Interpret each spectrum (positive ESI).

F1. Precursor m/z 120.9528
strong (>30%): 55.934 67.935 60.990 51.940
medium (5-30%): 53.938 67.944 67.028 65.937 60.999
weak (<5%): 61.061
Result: Likely inorganic or metal-containing ion. A better scan would help confirm this. Confidence 0.78. Retention 0.2 min.

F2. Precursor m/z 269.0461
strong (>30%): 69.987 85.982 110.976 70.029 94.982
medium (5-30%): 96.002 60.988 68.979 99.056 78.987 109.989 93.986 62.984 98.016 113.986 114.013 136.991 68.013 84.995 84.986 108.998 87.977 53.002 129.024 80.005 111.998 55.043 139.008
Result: Likely inorganic or metal-containing ion. Confidence 0.80. Retention 0.4 min.

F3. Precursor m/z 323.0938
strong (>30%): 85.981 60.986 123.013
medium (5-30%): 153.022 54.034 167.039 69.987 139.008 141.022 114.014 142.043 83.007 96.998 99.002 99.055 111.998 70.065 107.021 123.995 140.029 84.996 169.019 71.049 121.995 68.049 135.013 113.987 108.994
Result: Fragments with one fitting formula: 70.065 C4H8N+, 54.034 C3H4N+. Retention 0.5 min.

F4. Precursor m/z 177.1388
strong (>30%): 53.038 [C4H5+] 80.048 [C5H6N+ (loss of C6H11N)] 92.050 [C6H6N+ (loss of C5H11N)] 77.039 [C6H5+]
medium (5-30%): 51.022 [C4H3+] 60.986 65.036 93.055 81.059 68.048 [C4H6N+] 118.063 [C8H8N+ (loss of C3H9N)] 64.020 55.936 134.065 117.055 67.056 78.034 [C5H4N+ (loss of C6H13N)] 144.083 78.046
weak (<5%): 90.043 82.043 70.063
Result: Likely formula C11H16N2 ([M+H]+, ion C11H17N2+). Confidence 0.88. Retention 0.7 min.

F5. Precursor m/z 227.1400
strong (>30%): 68.050 [C4H6N+]
medium (5-30%): 58.065 [C3H8N+] 86.060 [C4H8NO+] 69.051 56.048 [C3H6N+] 67.041
weak (<5%): 97.042 55.017 57.057 77.041 80.056 94.027 93.059 104.046 53.036 70.064 55.054
Result: Tentatively cyclo(L-Leu-L-4-Hyp), CC(C)CC1NC(=O)C2CC(O)CN2C1=O or a related isomer (C11H18N2O3, [M+H]+). Confidence 0.61. Retention 1.0 min.
Candidates for C11H18N2O3 [M+H]+, with the chance of each: cyclo(L-Leu-L-4-Hyp), CC(C)CC1NC(=O)C2CC(O)CN2C1=O, p=0.22 | CC(C)CC1NC(=O)C2C(O)CCN2C1=O, p=0.06 | CCC(C)C1NC(=O)C2CC(O)CN2C1=O, p=0.04 | CCC(C)C1NC(=O)C2C(O)CCN2C1=O, p=0.04 | not listed, p=0.64

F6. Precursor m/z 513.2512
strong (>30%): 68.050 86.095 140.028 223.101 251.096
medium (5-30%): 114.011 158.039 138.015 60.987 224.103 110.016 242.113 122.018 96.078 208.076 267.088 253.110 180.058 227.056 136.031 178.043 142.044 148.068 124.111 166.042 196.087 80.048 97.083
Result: Fragments with one fitting formula: 86.095 C5H12N+, 68.050 C4H6N+. Commonly read as 86.095 (leucine or isoleucine immonium), though other structures fit. Retention 1.0 min.

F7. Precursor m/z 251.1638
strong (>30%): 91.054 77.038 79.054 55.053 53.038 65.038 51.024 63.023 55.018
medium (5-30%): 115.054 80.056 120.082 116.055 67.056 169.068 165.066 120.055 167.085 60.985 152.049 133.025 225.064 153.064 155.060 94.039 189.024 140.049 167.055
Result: Ranked ion formulas (unconfirmed): C15H23O3+ 0.59. Under C15H23O3+: main product ions: 167.085 C13H11+, 115.054 C9H7+, 91.054 C7H7+, 79.054 C6H7+, 77.038 C6H5+, 65.038 C5H5+, 63.023 C5H3+, 55.053 C4H7+, 55.018 C3H3O+, 53.038 C4H5+, 51.024 C4H3+. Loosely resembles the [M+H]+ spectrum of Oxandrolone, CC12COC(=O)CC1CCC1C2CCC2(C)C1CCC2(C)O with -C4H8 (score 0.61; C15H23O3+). Retention 1.6 min.

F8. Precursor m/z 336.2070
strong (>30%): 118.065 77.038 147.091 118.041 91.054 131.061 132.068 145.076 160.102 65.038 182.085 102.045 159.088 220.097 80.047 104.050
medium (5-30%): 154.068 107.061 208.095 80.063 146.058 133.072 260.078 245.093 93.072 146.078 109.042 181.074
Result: Fragments with one fitting formula: 118.065 C8H8N+. Ranked ion formulas (unconfirmed): C21H26N3O+ 0.34. Retention 1.6 min.

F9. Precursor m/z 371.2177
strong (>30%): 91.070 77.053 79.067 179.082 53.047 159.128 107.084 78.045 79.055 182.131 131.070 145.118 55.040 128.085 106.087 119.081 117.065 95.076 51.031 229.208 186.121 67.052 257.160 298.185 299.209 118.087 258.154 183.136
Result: Fragments with one fitting formula: 118.087 C5H12NO2+, 106.087 C4H12NO2+, 79.055 C6H7+. Retention 1.6 min.

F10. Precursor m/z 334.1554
strong (>30%): 206.083 234.078 205.076 [C14H9N2+]
medium (5-30%): 207.089 262.099 [C16H12N3O+ (loss of C4H8O)] 92.049 [C6H6N+] 219.092 [C15H11N2+] 290.092 [C17H12N3O2+ (loss of C3H8)] 65.039 [C5H5+] 233.071 [C15H9N2O+] 77.039 [C6H5+] 233.093 276.089 208.093 194.085 218.085 91.052 153.031 222.077 221.097 [C16H13O+] 235.078 262.070 89.039 [C7H5+]
weak (<5%): 179.079 [C9H11N2O2+] 192.070 195.091 [C13H11N2+] 93.051 304.104
Result: Likely formula C20H19N3O2 ([M+H]+, ion C20H20N3O2+). Confidence 0.89. Retention 1.7 min.
Candidates for C20H19N3O2 [M+H]+, with the chance of each: Coumarin 7, CCN(CC)c1ccc2cc(-c3nc4ccccc4[nH]3)c(=O)oc2c1, p=0.47 | not listed, p=0.53

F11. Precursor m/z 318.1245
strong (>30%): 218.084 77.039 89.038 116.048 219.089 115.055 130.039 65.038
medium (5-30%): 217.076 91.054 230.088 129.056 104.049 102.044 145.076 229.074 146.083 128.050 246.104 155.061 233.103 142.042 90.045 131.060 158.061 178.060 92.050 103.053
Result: Best ion formula, uncertain: C19H21KNO+. Another ion of the same compound would help confirm this. Retention 1.7 min.

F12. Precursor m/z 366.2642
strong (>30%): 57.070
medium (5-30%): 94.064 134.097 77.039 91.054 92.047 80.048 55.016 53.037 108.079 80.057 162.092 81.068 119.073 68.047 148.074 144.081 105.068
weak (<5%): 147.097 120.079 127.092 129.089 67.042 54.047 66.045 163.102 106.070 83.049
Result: Ranked ion formulas (unconfirmed): C21H36NO4+ 0.56; C18H40NO4S+ 0.12. Under C21H36NO4+: peaks explained: 162.092 C10H12NO+, 148.074 C9H10NO+, 144.081 C10H10N+, 134.097 C9H12N+, 120.079 C8H10N+, 108.079 C7H10N+, 105.068 C8H9+, 94.064 C6H8N+, 91.054 C7H7+, 81.068 C6H9+, 80.048 C5H6N+, 77.039 C6H5+, 57.070 C4H9+, 55.016 C3H3O+, 53.037 C4H5+. Retention 2.2 min.

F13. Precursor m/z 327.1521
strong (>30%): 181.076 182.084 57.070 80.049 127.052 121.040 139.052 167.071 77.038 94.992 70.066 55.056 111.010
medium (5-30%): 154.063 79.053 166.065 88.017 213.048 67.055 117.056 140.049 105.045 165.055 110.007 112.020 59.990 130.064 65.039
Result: Fragments with one fitting formula: 80.049 C5H6N+, 77.038 C6H5+, 70.066 C4H8N+, 67.055 C5H7+, 65.039 C5H5+, 57.070 C4H9+. Commonly read as 70.066 (proline immonium), though other structures fit. Retention 2.3 min.

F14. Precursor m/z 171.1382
strong (>30%): 115.055 77.037 [C6H5+ (loss of C4H14O2)] 65.039 [C5H5+] 91.054 [C7H7+ (loss of C3H12O2)]
medium (5-30%): 63.024 [C5H3+] 89.039 130.065 102.046 128.045 143.076 51.024 [C4H3+] 116.053 50.015 113.036 117.055 90.043
weak (<5%): 101.039
Result: Likely formula C10H18O2 ([M+H]+, ion C10H19O2+). Confidence 0.94. Retention 2.4 min.
Candidates for C10H18O2 [M+H]+, with the chance of each: 2-exo-hydroxy-1,8-cineole, CC1(C)OC2(C)CCC1CC2O, p=0.05 | gamma-Decalactone, CCCCCCC1CCC(=O)O1, p=0.05 | 8-hydroxy-3-methylnon-2-en-4-one, CC=C(C)C(=O)CCCC(C)O, p=0.03 | C=CC1(C)CCC(C(C)(C)O)O1, p=0.03 | not listed, p=0.84

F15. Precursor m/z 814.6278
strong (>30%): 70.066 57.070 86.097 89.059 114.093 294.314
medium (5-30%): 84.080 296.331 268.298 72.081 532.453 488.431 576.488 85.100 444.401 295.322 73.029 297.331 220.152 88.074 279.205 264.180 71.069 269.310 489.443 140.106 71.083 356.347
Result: Fragments with one fitting formula: 89.059 C4H9O2+, 88.074 C4H10NO+, 86.097 C5H12N+, 85.100 C6H13+, 84.080 C5H10N+, 73.029 C3H5O2+, 72.081 C4H10N+, 70.066 C4H8N+, 57.070 C4H9+. Commonly read as 89.059 (polyethylene glycol unit), 86.097 (leucine or isoleucine immonium), 84.080 (lysine or pipecolate immonium), though other structures fit. Retention 2.5 min.

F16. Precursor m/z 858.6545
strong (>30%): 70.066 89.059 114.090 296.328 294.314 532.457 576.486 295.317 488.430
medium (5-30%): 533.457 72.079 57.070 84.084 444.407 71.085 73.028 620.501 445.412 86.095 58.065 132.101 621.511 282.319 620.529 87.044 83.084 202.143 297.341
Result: Fragments with one fitting formula: 89.059 C4H9O2+, 87.044 C4H7O2+, 86.095 C5H12N+, 83.084 C6H11+, 73.028 C3H5O2+, 72.079 C4H10N+, 71.085 C5H11+, 70.066 C4H8N+, 58.065 C3H8N+, 57.070 C4H9+. Commonly read as 89.059 (polyethylene glycol unit), 70.066 (proline immonium), though other structures fit. Retention 2.5 min.

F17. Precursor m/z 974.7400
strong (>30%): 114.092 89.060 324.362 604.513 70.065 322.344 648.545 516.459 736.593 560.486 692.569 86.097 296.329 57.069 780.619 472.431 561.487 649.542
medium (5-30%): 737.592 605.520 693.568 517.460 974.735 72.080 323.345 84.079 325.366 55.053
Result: Fragments with one fitting formula: 89.060 C4H9O2+, 86.097 C5H12N+, 84.079 C5H10N+, 72.080 C4H10N+, 70.065 C4H8N+, 57.069 C4H9+, 55.053 C4H7+. Commonly read as 89.060 (polyethylene glycol unit), 86.097 (leucine or isoleucine immonium), 84.079 (lysine or pipecolate immonium), though other structures fit. Retention 2.7 min.

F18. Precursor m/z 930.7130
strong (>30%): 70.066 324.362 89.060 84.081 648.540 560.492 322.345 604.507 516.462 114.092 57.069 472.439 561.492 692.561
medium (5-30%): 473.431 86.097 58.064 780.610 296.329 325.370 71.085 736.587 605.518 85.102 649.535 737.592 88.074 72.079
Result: Fragments with one fitting formula: 89.060 C4H9O2+, 88.074 C4H10NO+, 86.097 C5H12N+, 85.102 C6H13+, 84.081 C5H10N+, 72.079 C4H10N+, 71.085 C5H11+, 70.066 C4H8N+, 58.064 C3H8N+, 57.069 C4H9+. Commonly read as 89.060 (polyethylene glycol unit), 86.097 (leucine or isoleucine immonium), 84.081 (lysine or pipecolate immonium), though other structures fit. Retention 2.8 min.

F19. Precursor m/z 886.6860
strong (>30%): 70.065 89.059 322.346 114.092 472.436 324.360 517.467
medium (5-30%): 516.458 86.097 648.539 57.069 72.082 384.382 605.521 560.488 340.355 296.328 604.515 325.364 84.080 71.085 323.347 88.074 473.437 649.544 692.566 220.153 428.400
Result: Fragments with one fitting formula: 89.059 C4H9O2+, 88.074 C4H10NO+, 86.097 C5H12N+, 84.080 C5H10N+, 72.082 C4H10N+, 71.085 C5H11+, 70.065 C4H8N+, 57.069 C4H9+. Commonly read as 89.059 (polyethylene glycol unit), 86.097 (leucine or isoleucine immonium), 70.065 (proline immonium), though other structures fit. Retention 2.8 min.

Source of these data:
Organism: Antarctic bacteria
MS platform: Agilent QTOF
Data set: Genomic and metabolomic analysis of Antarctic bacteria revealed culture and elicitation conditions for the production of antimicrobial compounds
Keywords: Metabolome, Antarctic, Bacteria
